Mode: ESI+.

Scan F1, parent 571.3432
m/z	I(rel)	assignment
89.0593	100.0	C4H9O2+
496.3115	83.1	C24H42N5O6+ (C2H5NO2 lost)
185.1277	82.7	C9H17N2O2+
397.2437	69.2
312.1907	52.2	C15H26N3O4+
133.0854	51.9	C6H13O3+
298.1753	50.9	C14H24N3O4+
213.1228	38.4	C10H17N2O3+
449.2889	17.0
351.6568	16.5
161.1606	16.2
241.8028	15.4
101.9315	15.2
Call: Ion formula probably C26H47N6O8+. This ion alone may not settle the call. The spectrum may be mixed. It comes off at 8.4 min. CE 35.

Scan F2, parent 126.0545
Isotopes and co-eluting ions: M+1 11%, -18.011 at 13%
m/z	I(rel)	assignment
126.0544	100.0	precursor
84.9592	22.9
108.0439	12.6	C6H6NO+ (H2O lost)
56.9644	11.4
81.0330	10.3	C5H5O+ (CH3NO lost)
53.0383	9.5	C4H5+ (C2H3NO2 lost)
80.0491	8.7	C5H6N+ (CH2O2 lost)
71.0124	5.9	C3H3O2+ (C3H5N lost)
56.0493	5.6	C3H6N+ (C3H2O2 lost)
102.9699	5.0
70.0647	4.8	C4H8N+ (C2O2 lost)
55.0510	2.7
50.0138	2.1
Call: Ion C6H8NO2+, likely [M+H]+ of C6H7NO2; structure open. It comes off at 8.4 min. CE 35.
Ranked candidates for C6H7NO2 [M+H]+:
  7-methyl-4H-1,4-oxazepin-5-one, CC1=CC(=O)NC=CO1 0.09
  2-methyl-4H-1,4-oxazepin-5-one, CC1=CNC(=O)C=CO1 0.06
  Cc1occc(=O)c1N (in silico) 0.04
  2-methyl-1,4-oxazepin-6-ol, CC1=CN=CC(O)=CO1 0.03
  Cc1c(N)occc1=O (in silico) 0.03
  not listed 0.75

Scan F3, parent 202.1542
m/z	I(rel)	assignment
144.1013	100.0	C7H14NO2+ (C2H6N2 lost)
102.0910	5.8	C5H12NO+ (C4H8N2O lost)
56.8998	5.3
71.9778	5.2
111.8881	4.6
Call: Ion C9H20N3O2+, likely [M+H]+ of C9H19N3O2; structure open. The spectrum may be mixed. It comes off at 8.4 min. CE 35.

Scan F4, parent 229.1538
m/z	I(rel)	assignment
229.1538	100.0	precursor
70.0648	43.9	C4H8N+ (C7H13NO3 lost)
142.0857	39.8	C7H12NO2+ (C4H9NO lost)
58.0649	7.3	C3H8N+ (C8H13NO3 lost)
114.0544	4.7	C5H8NO2+ (C6H13NO lost)
117.1088	4.2
60.0805	4.1	C3H10N+ (C8H11NO3 lost)
96.0804	4.1	C6H10N+ (C5H11NO3 lost)
Call: Tentatively Tmap, CC(C(=O)N1CCCC1C(=O)[O-])[N+](C)(C)C (C11H21N2O3, [M]+). Class: Carboxylic acids and derivatives. It comes off at 8.5 min. CE 35.
Ranked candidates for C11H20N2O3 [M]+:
  Tmap, CC(C(=O)N1CCCC1C(=O)[O-])[N+](C)(C)C 0.69
  not listed 0.31

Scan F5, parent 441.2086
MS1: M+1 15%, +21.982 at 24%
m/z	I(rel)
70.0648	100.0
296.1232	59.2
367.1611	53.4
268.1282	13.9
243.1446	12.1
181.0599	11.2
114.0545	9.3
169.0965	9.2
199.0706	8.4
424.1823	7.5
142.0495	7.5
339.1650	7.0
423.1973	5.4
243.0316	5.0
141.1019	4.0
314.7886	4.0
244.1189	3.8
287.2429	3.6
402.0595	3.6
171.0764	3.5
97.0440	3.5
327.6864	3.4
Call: Ranked ion formulas (unconfirmed): C16H34N4O8P+ 0.31. It comes off at 8.5 min. CE 35.

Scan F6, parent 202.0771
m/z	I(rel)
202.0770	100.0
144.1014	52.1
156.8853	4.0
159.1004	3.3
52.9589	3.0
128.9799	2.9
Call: Ion formula probably C2H12N5O6+. May be an in-source fragment. It comes off at 8.5 min. CE 35.

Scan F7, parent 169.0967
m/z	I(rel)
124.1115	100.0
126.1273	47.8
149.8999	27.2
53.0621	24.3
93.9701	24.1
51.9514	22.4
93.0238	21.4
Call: Ion formula probably C8H13N2O2+. Some main peaks are unassigned, so the spectrum may be mixed. It comes off at 8.5 min. CE 35.

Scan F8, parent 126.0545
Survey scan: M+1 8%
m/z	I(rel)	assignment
126.0544	100.0	precursor
84.9593	18.4
56.9645	11.6
53.0383	11.5	C4H5+ (C2H3NO2 lost)
108.0440	10.4	C6H6NO+ (H2O lost)
81.0331	8.9	C5H5O+ (CH3NO lost)
80.0491	8.6	C5H6N+ (CH2O2 lost)
102.9698	7.4
56.0492	6.5	C3H6N+ (C3H2O2 lost)
71.0124	5.3	C3H3O2+ (C3H5N lost)
68.9968	4.0	C3HO2+ (C3H7N lost)
54.0336	3.3	C3H4N+ (C3H4O2 lost)
70.0646	2.8	C4H8N+ (C2O2 lost)
55.0175	2.6	C3H3O+ (C3H5NO lost)
71.0144	2.3
96.0540	2.3
56.9659	2.3
109.0278	2.3	C6H5O2+ (NH3 lost)
113.0172	2.2
Call: Ion C6H8NO2+, likely [M+H]+ of C6H7NO2; structure open. It comes off at 8.5 min. CE 35.
Ranked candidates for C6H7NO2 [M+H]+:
  7-methyl-4H-1,4-oxazepin-5-one, CC1=CC(=O)NC=CO1 0.09
  2-methyl-4H-1,4-oxazepin-5-one, CC1=CNC(=O)C=CO1 0.06
  Cc1occc(=O)c1N (in silico) 0.04
  2-methyl-1,4-oxazepin-6-ol, CC1=CN=CC(O)=CO1 0.03
  Cc1c(N)occc1=O (in silico) 0.03
  not listed 0.75

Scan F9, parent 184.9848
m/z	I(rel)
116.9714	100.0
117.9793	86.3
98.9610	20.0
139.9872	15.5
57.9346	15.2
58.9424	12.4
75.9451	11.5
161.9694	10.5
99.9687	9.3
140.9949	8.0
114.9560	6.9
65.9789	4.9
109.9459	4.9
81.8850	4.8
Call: Likely inorganic or metal-containing ion. It comes off at 8.5 min. CE 35.

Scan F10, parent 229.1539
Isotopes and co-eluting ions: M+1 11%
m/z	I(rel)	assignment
229.1538	100.0	precursor
142.0856	37.8	C7H12NO2+ (C4H9NO lost)
70.0647	29.2	C4H8N+ (C7H13NO3 lost)
58.0648	6.3	C3H8N+ (C8H13NO3 lost)
60.0804	5.8	C3H10N+ (C8H11NO3 lost)
114.0545	3.6	C5H8NO2+ (C6H13NO lost)
124.0752	2.9	C7H10NO+ (C4H11NO2 lost)
96.0803	2.4	C6H10N+ (C5H11NO3 lost)
58.0471	2.0
135.9048	2.0
100.0728	1.9
130.0665	1.9
86.9463	1.9
172.0839	1.8
148.8323	1.8
Call: Tentatively Tmap, CC(C(=O)N1CCCC1C(=O)[O-])[N+](C)(C)C (C11H21N2O3, [M]+). Class: Carboxylic acids and derivatives. It comes off at 8.5 min. CE 35.
Ranked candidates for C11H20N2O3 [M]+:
  Tmap, CC(C(=O)N1CCCC1C(=O)[O-])[N+](C)(C)C 0.69
  not listed 0.31

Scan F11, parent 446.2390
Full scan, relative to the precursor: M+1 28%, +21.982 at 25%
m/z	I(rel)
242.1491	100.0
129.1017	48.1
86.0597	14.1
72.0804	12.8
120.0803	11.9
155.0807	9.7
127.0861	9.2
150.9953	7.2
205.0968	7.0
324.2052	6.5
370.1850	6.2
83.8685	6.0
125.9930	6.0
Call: No annotation. It comes off at 8.5 min. CE 35.

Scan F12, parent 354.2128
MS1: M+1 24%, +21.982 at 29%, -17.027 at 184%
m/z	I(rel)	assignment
129.1016	100.0	C6H13N2O+
127.0860	66.7	C6H11N2O+
70.0647	65.1	C4H8N+
155.0809	39.1	C7H11N2O2+ (C9H17N3O2 lost)
72.0804	37.1	C4H10N+
87.0438	29.0	C4H7O2+
84.0803	24.0	C5H10N+
103.0750	24.0	C5H11O2+
80.8783	21.2
102.8963	18.7
179.1610	17.9
63.0692	17.2
Call: Ion C16H28N5O4+, likely [M+H]+ of C16H27N5O4; structure open. A better scan would help confirm this. It comes off at 8.5 min. CE 35.
Ranked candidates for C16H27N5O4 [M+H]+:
  CC(NC(=O)C1CCCN1C(=O)CN)C(=O)NCC(=O)N1CCCC1 (in silico) 0.08
  CNC(=O)C1CCCN1C(=O)C(C)NC(=O)C1CCCN1C(=O)CN (in silico) 0.03
  not listed 0.89

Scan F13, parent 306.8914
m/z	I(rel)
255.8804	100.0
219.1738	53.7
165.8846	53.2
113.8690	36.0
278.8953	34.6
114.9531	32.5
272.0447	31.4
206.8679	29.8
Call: Likely inorganic or metal-containing ion. It comes off at 8.5 min. CE 35.

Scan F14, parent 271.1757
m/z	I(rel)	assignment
129.1018	100.0	C6H13N2O+ (C6H10N2O2 lost)
72.0805	62.6	C4H10N+ (C8H13N3O3 lost)
70.0647	44.9	C4H8N+
127.0855	42.5	C6H11N2O+ (C6H12N2O2 lost)
56.0731	27.7
71.8835	27.5
132.9820	27.4
85.0997	25.3
153.8198	24.6
92.8906	24.5
82.9945	23.9
63.9823	23.5
Call: Ion C12H23N4O3+, likely [M+H]+ of C12H22N4O3; structure open. A better scan would help confirm this. The spectrum may be mixed. It comes off at 8.5 min. CE 35.
Ranked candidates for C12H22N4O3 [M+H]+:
  CC(C)C(NC(=O)CNC(=O)C1CCCN1)C(N)=O (in silico) 0.07
  CC(C)C(NC(=O)C1CCCN1C(=O)CN)C(N)=O (in silico) 0.05
  not listed 0.88

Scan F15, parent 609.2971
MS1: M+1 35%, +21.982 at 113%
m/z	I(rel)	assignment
424.1821	100.0	C20H28N2O8+•
367.1610	61.1
296.1236	60.7
89.0591	32.0	C4H9O2+
155.0812	28.8	C7H11N2O2+
521.2325	22.8	C23H33N6O8+ (C3H8N2O lost)
311.7397	21.8
169.0974	18.4
140.1284	18.1
Call: Ion formula probably C26H41N8O9+. It comes off at 8.5 min. CE 35.

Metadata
Source: Homo sapiens
Instrument: Obitrap ID-X Tribrid
Time: 834 days post-mortem
Clinical group: deceased body donor
Method: HILIC, positive ESI, metabolomics
Material: tibial bone
Decomposition stage: Skeletonised
Study: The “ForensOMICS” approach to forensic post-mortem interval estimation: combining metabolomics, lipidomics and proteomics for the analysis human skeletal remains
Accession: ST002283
